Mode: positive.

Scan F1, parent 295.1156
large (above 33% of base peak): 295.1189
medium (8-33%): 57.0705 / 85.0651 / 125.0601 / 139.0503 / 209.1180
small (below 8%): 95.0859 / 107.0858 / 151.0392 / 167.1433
By mass alone: 167.1433 C11H19O+, 139.0503 C6H7N2O2+, 125.0601 C7H9O2+, 107.0858 C8H11+, 95.0859 C7H11+, 85.0651 C5H9O+, 57.0705 C4H9+. No confident formula. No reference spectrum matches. Retention 2.3 min.

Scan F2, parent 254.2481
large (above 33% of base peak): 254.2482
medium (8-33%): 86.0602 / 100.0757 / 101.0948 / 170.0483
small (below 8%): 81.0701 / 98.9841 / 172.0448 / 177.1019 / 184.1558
Ion formula C16H32NO+; adduct and structure open. Retention 4.5 min.

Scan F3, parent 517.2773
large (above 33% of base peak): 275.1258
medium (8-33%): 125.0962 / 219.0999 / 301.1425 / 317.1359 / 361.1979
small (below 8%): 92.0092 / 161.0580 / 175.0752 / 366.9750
By mass alone: 125.0962 C8H13O+. No confident formula. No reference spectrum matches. Retention 5.0 min.

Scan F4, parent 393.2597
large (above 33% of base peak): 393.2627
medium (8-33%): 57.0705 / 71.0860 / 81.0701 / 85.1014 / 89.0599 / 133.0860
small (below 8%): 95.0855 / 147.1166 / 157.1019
Likely formula C21H38O5 ([M+Na]+, ion C21H38NaO5+). (p = 0.73). Retention 5.3 min.
Assigned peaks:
- m/z 57.0705 C4H9+
- m/z 71.0860 C5H11+
- m/z 81.0701 C6H9+
- m/z 85.1014 C6H13+
- m/z 95.0855 C7H11+
- m/z 147.1166 C11H15+
- m/z 157.1019 C12H13+
- m/z 393.2627 C21H38NaO5+ (precursor)

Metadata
Sample origin: Homo sapiens
Acquired on: Q Exactive
Study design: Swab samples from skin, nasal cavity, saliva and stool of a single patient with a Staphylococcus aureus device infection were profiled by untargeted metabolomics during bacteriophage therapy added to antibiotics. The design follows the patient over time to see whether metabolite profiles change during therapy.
Clinical group: Staphylococcus aureus device infection
Treatment: bacteriophage therapy with antibiotics
Time: day 17
Method: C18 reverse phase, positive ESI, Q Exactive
Material: skin swab
Extract: ethanol-water (1:1)
Title: Bacteriophage
MassIVE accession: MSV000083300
